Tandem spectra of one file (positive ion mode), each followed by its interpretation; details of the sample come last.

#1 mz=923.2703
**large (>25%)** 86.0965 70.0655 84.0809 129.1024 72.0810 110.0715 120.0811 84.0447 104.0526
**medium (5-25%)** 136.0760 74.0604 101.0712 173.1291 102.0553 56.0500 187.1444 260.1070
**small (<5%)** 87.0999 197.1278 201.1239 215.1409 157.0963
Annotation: Fragments with one fitting formula: 136.0760 C8H10NO+, 120.0811 C8H10N+, 86.0965 C5H12N+, 84.0809 C5H10N+, 84.0447 C4H6NO+, 74.0604 C3H8NO+, 72.0810 C4H10N+, 70.0655 C4H8N+. Often a marker: 136.0760 (tyrosine immonium), 120.0811 (phenylalanine immonium), 86.0965 (leucine or isoleucine immonium); isomers are possible. Formula: undetermined. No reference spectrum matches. Retention 4.0 min.

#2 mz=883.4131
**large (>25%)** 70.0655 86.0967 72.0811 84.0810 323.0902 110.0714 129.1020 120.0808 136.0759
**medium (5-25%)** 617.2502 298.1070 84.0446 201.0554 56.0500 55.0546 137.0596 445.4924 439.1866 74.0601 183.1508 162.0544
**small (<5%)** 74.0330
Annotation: Fragments with one fitting formula: 136.0759 C8H10NO+, 120.0808 C8H10N+, 110.0714 C5H8N3+, 86.0967 C5H12N+, 84.0810 C5H10N+, 84.0446 C4H6NO+, 72.0811 C4H10N+, 70.0655 C4H8N+. Often a marker: 136.0759 (tyrosine immonium), 120.0808 (phenylalanine immonium), 110.0714 (histidine immonium); isomers are possible. Formula: undetermined. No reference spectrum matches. Retention 4.0 min.

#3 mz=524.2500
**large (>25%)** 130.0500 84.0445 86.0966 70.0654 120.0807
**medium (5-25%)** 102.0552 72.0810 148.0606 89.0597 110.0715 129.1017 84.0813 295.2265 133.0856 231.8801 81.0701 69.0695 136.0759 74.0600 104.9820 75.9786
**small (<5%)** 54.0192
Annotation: Fragments with one fitting formula: 130.0500 C5H8NO3+, 120.0807 C8H10N+, 102.0552 C4H8NO2+, 89.0597 C4H9O2+, 86.0966 C5H12N+, 84.0445 C4H6NO+, 72.0810 C4H10N+, 70.0654 C4H8N+. Often a marker: 120.0807 (phenylalanine immonium), 89.0597 (polyethylene glycol unit), 86.0966 (leucine or isoleucine immonium); isomers are possible. Tentative formulas, best first: C26H38NO10+ (score 0.75, explains 90%). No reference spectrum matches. Retention 4.0 min.

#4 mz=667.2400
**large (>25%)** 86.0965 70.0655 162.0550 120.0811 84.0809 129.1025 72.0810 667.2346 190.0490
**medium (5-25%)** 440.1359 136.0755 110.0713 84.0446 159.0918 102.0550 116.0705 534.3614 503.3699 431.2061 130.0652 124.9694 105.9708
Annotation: Fragments with one fitting formula: 159.0918 C10H11N2+, 120.0811 C8H10N+, 110.0713 C5H8N3+, 86.0965 C5H12N+, 84.0809 C5H10N+, 84.0446 C4H6NO+, 72.0810 C4H10N+, 70.0655 C4H8N+. Often a marker: 120.0811 (phenylalanine immonium), 86.0965 (leucine or isoleucine immonium), 84.0809 (lysine or pipecolate immonium); isomers are possible. Formula: undetermined. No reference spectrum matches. Retention 4.0 min.

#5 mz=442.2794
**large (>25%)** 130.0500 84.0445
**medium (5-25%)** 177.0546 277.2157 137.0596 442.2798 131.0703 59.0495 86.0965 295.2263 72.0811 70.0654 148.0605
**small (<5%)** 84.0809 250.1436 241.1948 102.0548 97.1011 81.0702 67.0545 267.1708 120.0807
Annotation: Fragments with one fitting formula: 130.0500 C5H8NO3+, 86.0965 C5H12N+, 84.0445 C4H6NO+, 72.0811 C4H10N+, 70.0654 C4H8N+, 59.0495 C3H7O+. Often a marker: 84.0445 (glutamate or glutamine fragment); isomers are possible. Formula: undetermined. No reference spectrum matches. Retention 4.0 min.

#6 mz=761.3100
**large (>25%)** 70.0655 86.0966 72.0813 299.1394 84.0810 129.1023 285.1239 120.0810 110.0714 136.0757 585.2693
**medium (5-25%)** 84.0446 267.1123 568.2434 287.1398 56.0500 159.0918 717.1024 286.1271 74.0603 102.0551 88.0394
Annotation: Fragments with one fitting formula: 120.0810 C8H10N+, 110.0714 C5H8N3+, 86.0966 C5H12N+, 84.0810 C5H10N+, 84.0446 C4H6NO+, 72.0813 C4H10N+, 70.0655 C4H8N+, 56.0500 C3H6N+. Often a marker: 120.0810 (phenylalanine immonium), 110.0714 (histidine immonium), 86.0966 (leucine or isoleucine immonium); isomers are possible. Formula: undetermined. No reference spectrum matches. Retention 4.0 min.

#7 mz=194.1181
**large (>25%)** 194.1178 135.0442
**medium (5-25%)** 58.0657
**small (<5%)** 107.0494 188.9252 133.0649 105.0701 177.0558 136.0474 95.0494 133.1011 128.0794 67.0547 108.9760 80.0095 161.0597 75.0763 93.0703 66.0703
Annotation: Neutral losses: C3H9N to 135.0442. [M]+ of C11H16NO2; best candidate, uncertain: (4-carboxyphenyl)methyl-trimethylazanium, C[N+](C)(C)Cc1ccc(C(=O)O)cc1. Retention 4.0 min.
Structure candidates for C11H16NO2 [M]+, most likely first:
- (4-carboxyphenyl)methyl-trimethylazanium, C[N+](C)(C)Cc1ccc(C(=O)O)cc1 0.57
- (3-carboxyphenyl)methyl-trimethylazanium, C[N+](C)(C)Cc1cccc(C(=O)O)c1 0.06
- none of these 0.37

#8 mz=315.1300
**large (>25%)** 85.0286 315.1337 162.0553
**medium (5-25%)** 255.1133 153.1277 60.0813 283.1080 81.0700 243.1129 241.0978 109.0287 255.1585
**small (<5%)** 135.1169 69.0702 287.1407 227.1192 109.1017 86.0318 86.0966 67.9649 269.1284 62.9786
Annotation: Fragments with one fitting formula: 153.1277 C10H17O+, 109.0287 C6H5O2+, 85.0286 C4H5O2+, 81.0700 C6H9+, 60.0813 C3H10N+. Often a marker: 85.0286 (the acylcarnitine marker); isomers are possible. Tentative formulas, best first: C12H19N4O6+ (score 0.23, explains 59%). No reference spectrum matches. Retention 4.0 min.

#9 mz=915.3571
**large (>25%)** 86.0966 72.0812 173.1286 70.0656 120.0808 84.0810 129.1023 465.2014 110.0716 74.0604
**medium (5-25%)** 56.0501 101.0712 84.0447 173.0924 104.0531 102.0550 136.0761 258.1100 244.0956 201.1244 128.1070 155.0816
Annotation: Fragments with one fitting formula: 120.0808 C8H10N+, 101.0712 C4H9N2O+, 86.0966 C5H12N+, 84.0810 C5H10N+, 74.0604 C3H8NO+, 72.0812 C4H10N+, 70.0656 C4H8N+, 56.0501 C3H6N+. Often a marker: 120.0808 (phenylalanine immonium), 86.0966 (leucine or isoleucine immonium), 84.0810 (lysine or pipecolate immonium); isomers are possible. Formula: undetermined. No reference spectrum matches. Retention 4.0 min.

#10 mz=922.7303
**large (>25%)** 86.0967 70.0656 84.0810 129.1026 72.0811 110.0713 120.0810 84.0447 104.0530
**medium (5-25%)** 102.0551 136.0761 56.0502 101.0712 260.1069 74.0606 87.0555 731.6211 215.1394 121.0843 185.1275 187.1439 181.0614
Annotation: Fragments with one fitting formula: 120.0810 C8H10N+, 110.0713 C5H8N3+, 102.0551 C4H8NO2+, 86.0967 C5H12N+, 84.0810 C5H10N+, 84.0447 C4H6NO+, 72.0811 C4H10N+, 70.0656 C4H8N+. Often a marker: 120.0810 (phenylalanine immonium), 110.0713 (histidine immonium), 86.0967 (leucine or isoleucine immonium); isomers are possible. Formula: undetermined. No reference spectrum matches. Retention 4.0 min.

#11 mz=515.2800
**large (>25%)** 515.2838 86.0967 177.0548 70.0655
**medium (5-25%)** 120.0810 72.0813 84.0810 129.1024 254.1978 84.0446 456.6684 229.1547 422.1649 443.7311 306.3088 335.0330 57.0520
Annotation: Fragments with one fitting formula: 120.0810 C8H10N+, 86.0967 C5H12N+, 84.0810 C5H10N+, 84.0446 C4H6NO+, 72.0813 C4H10N+, 70.0655 C4H8N+. Often a marker: 120.0810 (phenylalanine immonium), 86.0967 (leucine or isoleucine immonium), 84.0810 (lysine or pipecolate immonium); isomers are possible. Formula: undetermined. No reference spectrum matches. Retention 4.0 min.

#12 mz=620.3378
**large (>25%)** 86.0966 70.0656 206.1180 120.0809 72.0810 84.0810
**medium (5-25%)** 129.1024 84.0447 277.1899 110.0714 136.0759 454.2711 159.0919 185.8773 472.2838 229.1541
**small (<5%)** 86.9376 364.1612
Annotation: Fragments with one fitting formula: 136.0759 C8H10NO+, 120.0809 C8H10N+, 110.0714 C5H8N3+, 86.0966 C5H12N+, 84.0810 C5H10N+, 84.0447 C4H6NO+, 72.0810 C4H10N+, 70.0656 C4H8N+. Often a marker: 136.0759 (tyrosine immonium), 120.0809 (phenylalanine immonium), 110.0714 (histidine immonium); isomers are possible. Formula: undetermined. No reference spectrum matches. Retention 4.0 min.

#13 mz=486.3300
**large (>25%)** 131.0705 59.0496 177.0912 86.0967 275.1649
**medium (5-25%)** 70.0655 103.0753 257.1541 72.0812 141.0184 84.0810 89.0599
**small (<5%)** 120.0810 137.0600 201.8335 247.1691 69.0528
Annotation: Fragments with one fitting formula: 131.0705 C6H11O3+, 89.0599 C4H9O2+, 86.0967 C5H12N+, 84.0810 C5H10N+, 72.0812 C4H10N+, 70.0655 C4H8N+, 59.0496 C3H7O+. Often a marker: 86.0967 (leucine or isoleucine immonium); isomers are possible. Formula: undetermined. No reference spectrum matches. Retention 4.0 min.

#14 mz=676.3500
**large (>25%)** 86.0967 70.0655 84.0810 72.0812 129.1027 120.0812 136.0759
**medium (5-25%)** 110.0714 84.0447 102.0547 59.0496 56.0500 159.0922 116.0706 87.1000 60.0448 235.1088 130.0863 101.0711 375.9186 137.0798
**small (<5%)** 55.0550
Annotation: Fragments with one fitting formula: 136.0759 C8H10NO+, 120.0812 C8H10N+, 110.0714 C5H8N3+, 86.0967 C5H12N+, 84.0810 C5H10N+, 84.0447 C4H6NO+, 72.0812 C4H10N+, 70.0655 C4H8N+. Often a marker: 136.0759 (tyrosine immonium), 120.0812 (phenylalanine immonium), 110.0714 (histidine immonium); isomers are possible. Formula: undetermined. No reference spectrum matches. Retention 4.1 min.

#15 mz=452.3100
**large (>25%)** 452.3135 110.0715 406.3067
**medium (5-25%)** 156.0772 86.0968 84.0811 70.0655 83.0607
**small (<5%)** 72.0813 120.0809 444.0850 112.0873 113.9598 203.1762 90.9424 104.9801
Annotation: Ion formula probably C24H42N3O5+. Retention 4.1 min.
Structure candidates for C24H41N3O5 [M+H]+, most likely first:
- O=C(O)CCCCCCCCCCCCCCCCC(=O)NC(Cc1cnc[nH]1)C(=O)O (in silico) 0.21
- none of these 0.79

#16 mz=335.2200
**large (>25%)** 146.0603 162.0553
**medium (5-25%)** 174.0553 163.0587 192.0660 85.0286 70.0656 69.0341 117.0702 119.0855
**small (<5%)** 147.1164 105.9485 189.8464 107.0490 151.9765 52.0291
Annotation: Ion formula probably C20H31O4+. This scan alone may not settle the call. Much of the strong signal is not assigned to this ion. Retention 4.1 min.

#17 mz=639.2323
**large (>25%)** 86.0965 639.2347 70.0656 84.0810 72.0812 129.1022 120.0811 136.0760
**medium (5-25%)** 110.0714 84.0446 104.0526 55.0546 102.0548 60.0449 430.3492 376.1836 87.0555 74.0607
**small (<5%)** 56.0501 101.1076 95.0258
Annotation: Fragments with one fitting formula: 136.0760 C8H10NO+, 120.0811 C8H10N+, 110.0714 C5H8N3+, 86.0965 C5H12N+, 84.0810 C5H10N+, 84.0446 C4H6NO+, 72.0812 C4H10N+, 70.0656 C4H8N+. Often a marker: 136.0760 (tyrosine immonium), 120.0811 (phenylalanine immonium), 110.0714 (histidine immonium); isomers are possible. Formula: undetermined. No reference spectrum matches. Retention 4.1 min.

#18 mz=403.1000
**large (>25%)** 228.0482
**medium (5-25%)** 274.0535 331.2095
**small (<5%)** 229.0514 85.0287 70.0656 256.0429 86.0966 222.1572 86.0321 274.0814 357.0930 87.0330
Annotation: Formula: undetermined. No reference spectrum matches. Retention 4.1 min.

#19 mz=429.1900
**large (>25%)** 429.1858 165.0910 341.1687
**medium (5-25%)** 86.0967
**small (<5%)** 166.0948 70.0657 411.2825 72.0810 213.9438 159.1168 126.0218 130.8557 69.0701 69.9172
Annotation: Fragments with one fitting formula: 159.1168 C12H15+, 86.0967 C5H12N+, 72.0810 C4H10N+, 70.0657 C4H8N+, 69.0701 C5H9+. Often a marker: 86.0967 (leucine or isoleucine immonium), 70.0657 (proline immonium); isomers are possible. Formula: undetermined. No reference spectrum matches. Retention 4.1 min.

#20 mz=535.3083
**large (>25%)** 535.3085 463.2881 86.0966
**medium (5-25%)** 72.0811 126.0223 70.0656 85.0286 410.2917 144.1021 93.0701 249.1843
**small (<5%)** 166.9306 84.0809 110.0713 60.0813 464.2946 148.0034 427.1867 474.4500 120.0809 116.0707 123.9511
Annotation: Fragments with one fitting formula: 144.1021 C7H14NO2+, 110.0713 C5H8N3+, 93.0701 C7H9+, 86.0966 C5H12N+, 85.0286 C4H5O2+, 84.0809 C5H10N+, 72.0811 C4H10N+, 70.0656 C4H8N+. Often a marker: 86.0966 (leucine or isoleucine immonium), 70.0656 (proline immonium); isomers are possible. Formula: undetermined. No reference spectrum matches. Retention 4.1 min.

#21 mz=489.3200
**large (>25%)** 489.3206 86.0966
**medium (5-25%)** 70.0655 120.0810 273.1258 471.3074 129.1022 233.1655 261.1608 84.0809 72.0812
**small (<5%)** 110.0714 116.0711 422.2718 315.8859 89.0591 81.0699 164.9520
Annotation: Fragments with one fitting formula: 120.0810 C8H10N+, 116.0711 C5H10NO2+, 110.0714 C5H8N3+, 89.0591 C4H9O2+, 86.0966 C5H12N+, 84.0809 C5H10N+, 72.0812 C4H10N+, 70.0655 C4H8N+. Often a marker: 120.0810 (phenylalanine immonium), 86.0966 (leucine or isoleucine immonium), 70.0655 (proline immonium); isomers are possible. Formula: undetermined. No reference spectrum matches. Retention 4.1 min.

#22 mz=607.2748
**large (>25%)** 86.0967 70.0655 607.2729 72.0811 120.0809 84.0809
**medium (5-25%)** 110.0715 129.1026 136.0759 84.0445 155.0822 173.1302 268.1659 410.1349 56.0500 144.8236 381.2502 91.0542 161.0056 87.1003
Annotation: Ion formula probably C30H40N4NaO8+. This ion alone may not settle the call. Retention 4.1 min.

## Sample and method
Organism: Mus musculus
MS platform: Q Exactive
Sample: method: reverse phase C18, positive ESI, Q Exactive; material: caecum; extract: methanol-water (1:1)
Project: ABX 3D Mouse Plates 1-16
